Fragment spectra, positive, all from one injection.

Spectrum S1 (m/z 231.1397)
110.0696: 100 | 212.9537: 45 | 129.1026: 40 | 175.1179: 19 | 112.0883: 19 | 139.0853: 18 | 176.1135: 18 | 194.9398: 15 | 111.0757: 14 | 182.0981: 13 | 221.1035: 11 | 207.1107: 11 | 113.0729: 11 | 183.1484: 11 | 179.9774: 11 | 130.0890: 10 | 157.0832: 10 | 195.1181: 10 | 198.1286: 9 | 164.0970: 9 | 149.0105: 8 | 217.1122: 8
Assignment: Not annotated. Retention 0.8 min.

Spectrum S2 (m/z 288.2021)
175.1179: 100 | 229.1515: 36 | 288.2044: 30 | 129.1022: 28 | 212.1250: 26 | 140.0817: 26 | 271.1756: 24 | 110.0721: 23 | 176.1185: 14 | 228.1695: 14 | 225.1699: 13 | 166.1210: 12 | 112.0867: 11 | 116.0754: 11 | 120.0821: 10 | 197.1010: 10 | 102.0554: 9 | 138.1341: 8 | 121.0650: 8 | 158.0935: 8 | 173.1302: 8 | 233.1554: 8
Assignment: Losses from the precursor: NH3 to 271.1756. Likely formula C12H25N5O3 ([M+H]+, ion C12H26N5O3+). Likely class: Carboxylic acids and derivatives. A better scan would help confirm this. Retention 1.3 min.

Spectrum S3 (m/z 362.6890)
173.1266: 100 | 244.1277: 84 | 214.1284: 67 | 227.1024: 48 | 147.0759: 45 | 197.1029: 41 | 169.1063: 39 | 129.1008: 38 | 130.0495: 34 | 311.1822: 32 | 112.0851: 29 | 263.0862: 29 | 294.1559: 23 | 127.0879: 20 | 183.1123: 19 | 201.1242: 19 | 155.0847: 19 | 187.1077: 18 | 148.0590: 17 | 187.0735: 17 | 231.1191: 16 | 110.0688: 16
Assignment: Low-mass fragments fit 155.0847 C12H11+, 147.0759 C5H11N2O3+, 130.0495 C5H8NO3+. Retention 1.6 min.

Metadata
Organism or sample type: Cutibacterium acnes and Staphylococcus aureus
MS platform: maXis
Setting: anaerobic culture
Medium: BHI liquid medium
Method: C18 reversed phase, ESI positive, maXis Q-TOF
Material: culture supernatant XAD16 extract
Strain: KPA171202 and JE2
Treatment: coculture
Dataset: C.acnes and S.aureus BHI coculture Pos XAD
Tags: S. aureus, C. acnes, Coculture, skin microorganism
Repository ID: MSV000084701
